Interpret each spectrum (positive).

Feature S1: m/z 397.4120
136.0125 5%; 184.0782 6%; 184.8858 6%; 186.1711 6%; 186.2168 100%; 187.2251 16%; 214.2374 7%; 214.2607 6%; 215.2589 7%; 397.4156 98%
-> Best ion formula, uncertain: C25H53N2O+. This scan alone may not settle the call. Much of the strong signal is not assigned to this ion. Elutes at 8.7 min.

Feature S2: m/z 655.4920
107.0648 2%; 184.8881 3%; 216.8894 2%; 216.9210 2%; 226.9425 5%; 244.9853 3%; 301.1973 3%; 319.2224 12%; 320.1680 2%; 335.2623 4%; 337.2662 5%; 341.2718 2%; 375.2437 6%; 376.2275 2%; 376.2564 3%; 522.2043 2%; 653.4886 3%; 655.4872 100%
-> Best ion formula, uncertain: C39H68NaO6+. This scan alone may not settle the call. Elutes at 8.7 min.

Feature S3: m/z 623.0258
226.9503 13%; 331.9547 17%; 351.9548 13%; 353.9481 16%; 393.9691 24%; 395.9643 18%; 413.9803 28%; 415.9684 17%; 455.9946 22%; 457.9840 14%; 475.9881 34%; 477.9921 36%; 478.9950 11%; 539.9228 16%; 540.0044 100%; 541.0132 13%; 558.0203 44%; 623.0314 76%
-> Likely inorganic or metal-containing ion. This scan alone may not settle the call. Elutes at 8.8 min.

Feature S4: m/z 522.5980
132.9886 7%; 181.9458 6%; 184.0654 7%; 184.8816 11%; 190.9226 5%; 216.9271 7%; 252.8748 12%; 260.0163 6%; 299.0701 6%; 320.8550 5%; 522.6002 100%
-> Best ion formula, uncertain: C36H76N+. This scan alone may not settle the call. Elutes at 8.8 min.

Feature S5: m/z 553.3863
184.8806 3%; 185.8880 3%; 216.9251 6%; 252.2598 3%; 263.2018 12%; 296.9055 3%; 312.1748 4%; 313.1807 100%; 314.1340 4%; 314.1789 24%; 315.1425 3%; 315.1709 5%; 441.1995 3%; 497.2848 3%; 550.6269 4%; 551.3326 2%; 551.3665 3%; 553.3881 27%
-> Best ion formula, uncertain: C30H58NaO5S+. Elutes at 8.8 min.
Chance of each structure for C30H58O5S [M+Na]+: Didodecyl 3,3'-sulphinylbispropionate, CCCCCCCCCCCCOC(=O)CC[S+]([O-])CCC(=O)OCCCCCCCCCCCC: 0.35; other: 0.65

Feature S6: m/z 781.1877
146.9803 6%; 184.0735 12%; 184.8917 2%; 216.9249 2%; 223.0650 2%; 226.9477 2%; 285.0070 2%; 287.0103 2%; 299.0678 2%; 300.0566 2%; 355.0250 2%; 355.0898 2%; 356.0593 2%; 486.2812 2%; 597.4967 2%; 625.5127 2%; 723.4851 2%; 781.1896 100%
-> Likely siloxane background ion. This scan alone may not settle the call. Elutes at 8.9 min.

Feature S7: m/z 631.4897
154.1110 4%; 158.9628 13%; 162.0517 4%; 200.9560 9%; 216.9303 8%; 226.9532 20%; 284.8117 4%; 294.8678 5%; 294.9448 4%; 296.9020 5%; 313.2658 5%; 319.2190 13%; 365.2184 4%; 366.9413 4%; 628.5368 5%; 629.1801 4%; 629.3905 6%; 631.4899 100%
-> Best ion formula, uncertain: C39H67O6+. This scan alone may not settle the call. Elutes at 8.9 min.

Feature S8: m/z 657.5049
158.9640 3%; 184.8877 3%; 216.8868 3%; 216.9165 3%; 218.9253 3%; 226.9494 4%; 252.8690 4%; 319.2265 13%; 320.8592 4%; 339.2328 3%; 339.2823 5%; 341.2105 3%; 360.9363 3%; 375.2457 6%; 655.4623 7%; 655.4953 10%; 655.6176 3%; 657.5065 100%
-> Best ion formula, uncertain: C39H70NaO6+. This scan alone may not settle the call. Elutes at 9.0 min.

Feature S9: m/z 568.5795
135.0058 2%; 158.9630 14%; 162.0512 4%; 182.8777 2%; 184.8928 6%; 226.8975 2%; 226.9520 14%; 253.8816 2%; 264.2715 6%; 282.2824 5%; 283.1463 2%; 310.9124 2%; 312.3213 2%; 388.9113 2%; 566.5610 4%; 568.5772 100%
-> Likely inorganic or metal-containing ion. This scan alone may not settle the call. Elutes at 9.0 min.

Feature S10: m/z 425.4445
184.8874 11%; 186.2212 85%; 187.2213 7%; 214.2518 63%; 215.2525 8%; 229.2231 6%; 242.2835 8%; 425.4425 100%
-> [M+H]+ of C27H56N2O; probably 1-dodecyl-3-tetradecylurea, CCCCCCCCCCCCCCNC(=O)NCCCCCCCCCCCC or a near isomer. Class: Organic carbonic acids and derivatives. Elutes at 9.1 min.
Chance of each structure for C27H56N2O [M+H]+: 1-dodecyl-3-tetradecylurea, CCCCCCCCCCCCCCNC(=O)NCCCCCCCCCCCC: 0.74; other: 0.26

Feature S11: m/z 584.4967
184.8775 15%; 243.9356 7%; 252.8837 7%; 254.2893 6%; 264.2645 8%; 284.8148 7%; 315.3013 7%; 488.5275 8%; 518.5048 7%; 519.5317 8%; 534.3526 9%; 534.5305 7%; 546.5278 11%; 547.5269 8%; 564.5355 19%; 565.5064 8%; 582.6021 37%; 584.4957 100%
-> Best ion formula, uncertain: C38H66NO3+. This scan alone may not settle the call. Elutes at 9.1 min.

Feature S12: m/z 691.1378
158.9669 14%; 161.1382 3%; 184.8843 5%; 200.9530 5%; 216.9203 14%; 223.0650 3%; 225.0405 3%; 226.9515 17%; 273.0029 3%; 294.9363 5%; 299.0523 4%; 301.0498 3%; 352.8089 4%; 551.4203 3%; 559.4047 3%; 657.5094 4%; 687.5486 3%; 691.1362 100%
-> Likely inorganic or metal-containing ion. This scan alone may not settle the call. Elutes at 9.1 min.

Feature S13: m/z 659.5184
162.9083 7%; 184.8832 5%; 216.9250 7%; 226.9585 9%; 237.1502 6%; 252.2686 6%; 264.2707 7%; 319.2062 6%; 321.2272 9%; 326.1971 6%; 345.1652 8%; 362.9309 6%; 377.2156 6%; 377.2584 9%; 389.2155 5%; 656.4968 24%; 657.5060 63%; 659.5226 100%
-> Ion formula C39H72NaO6+; adduct and structure open. This scan alone may not settle the call. Elutes at 9.2 min.

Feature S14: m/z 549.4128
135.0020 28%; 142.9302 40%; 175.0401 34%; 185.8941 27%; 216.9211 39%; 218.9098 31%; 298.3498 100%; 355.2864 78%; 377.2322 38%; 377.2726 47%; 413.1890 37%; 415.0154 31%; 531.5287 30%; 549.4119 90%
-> Ion formula C31H58NaO6+; adduct and structure open. This scan alone may not settle the call. Much of the strong signal is not assigned to this ion. Elutes at 9.2 min.

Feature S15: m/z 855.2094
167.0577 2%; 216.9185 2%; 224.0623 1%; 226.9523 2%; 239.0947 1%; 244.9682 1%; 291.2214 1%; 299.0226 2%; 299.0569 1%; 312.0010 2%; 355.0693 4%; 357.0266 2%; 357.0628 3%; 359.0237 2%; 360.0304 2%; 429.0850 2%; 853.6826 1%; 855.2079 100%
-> Best ion formula, uncertain: C42H40NaO18+. This scan alone may not settle the call. Elutes at 9.3 min.

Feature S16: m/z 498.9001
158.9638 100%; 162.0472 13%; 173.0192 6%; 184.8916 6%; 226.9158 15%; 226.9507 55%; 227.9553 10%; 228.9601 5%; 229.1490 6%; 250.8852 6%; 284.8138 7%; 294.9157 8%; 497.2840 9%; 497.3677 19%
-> Likely inorganic or metal-containing ion. Elutes at 9.3 min.

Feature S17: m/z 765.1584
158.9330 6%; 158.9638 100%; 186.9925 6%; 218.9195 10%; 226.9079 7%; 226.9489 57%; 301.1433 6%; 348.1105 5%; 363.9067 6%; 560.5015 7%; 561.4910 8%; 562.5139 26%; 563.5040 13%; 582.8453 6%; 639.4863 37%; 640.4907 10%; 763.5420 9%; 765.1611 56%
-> Likely siloxane background ion. This scan alone may not settle the call. Elutes at 9.5 min.

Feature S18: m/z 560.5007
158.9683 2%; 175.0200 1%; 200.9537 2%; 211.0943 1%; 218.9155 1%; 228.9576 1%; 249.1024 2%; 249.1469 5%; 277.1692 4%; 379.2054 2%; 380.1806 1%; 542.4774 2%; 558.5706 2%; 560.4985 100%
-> Best ion formula, uncertain: C36H66NO3+. This scan alone may not settle the call. Elutes at 9.5 min.

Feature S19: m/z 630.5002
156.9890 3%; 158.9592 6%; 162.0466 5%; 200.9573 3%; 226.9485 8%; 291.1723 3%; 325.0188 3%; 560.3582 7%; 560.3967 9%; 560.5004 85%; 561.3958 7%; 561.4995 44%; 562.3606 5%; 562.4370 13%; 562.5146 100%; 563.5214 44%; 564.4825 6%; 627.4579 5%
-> Likely inorganic or metal-containing ion. Elutes at 9.6 min.

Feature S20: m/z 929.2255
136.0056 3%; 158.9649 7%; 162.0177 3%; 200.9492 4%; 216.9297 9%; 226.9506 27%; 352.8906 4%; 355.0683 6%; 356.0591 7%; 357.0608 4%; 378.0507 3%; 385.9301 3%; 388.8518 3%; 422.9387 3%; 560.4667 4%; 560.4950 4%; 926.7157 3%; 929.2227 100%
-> Likely siloxane background ion. This scan alone may not settle the call. Elutes at 9.7 min.

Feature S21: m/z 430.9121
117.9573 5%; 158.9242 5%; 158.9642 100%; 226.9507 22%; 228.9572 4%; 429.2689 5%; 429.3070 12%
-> Likely salt cluster ion: C6O6F9Na4+. Elutes at 9.7 min.

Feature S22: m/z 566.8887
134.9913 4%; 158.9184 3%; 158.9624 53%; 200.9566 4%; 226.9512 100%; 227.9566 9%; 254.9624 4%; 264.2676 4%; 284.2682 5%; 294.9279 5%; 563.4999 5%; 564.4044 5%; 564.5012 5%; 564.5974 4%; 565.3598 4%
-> Likely inorganic or metal-containing ion. Elutes at 9.7 min.

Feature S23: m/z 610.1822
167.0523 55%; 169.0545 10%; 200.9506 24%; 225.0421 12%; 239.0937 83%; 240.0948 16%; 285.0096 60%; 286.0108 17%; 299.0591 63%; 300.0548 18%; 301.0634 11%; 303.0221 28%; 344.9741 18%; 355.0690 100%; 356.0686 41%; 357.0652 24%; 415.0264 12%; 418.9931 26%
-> Likely siloxane background ion. This scan alone may not settle the call. Elutes at 9.7 min.

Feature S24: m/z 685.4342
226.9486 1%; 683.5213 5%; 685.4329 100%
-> Best ion formula, uncertain: C42H63NaO4P+. This ion alone may not settle the call. Elutes at 9.7 min.

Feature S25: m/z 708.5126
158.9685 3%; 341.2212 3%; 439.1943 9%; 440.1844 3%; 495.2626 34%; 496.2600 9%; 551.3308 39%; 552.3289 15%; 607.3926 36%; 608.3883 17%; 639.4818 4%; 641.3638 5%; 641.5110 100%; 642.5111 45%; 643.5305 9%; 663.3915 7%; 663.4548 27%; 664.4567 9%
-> Losses from the precursor: C2H7N to 663.4548. Tentative formulas, best first: C37H75NO9P+ (score 0.18, explains 89%). Elutes at 9.8 min.

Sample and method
Source given for the study: animalia
MS platform: maXis
Preparation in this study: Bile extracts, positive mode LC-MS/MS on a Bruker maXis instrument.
Method: positive mode LC-MS/MS, maXis
Material: bile
Project: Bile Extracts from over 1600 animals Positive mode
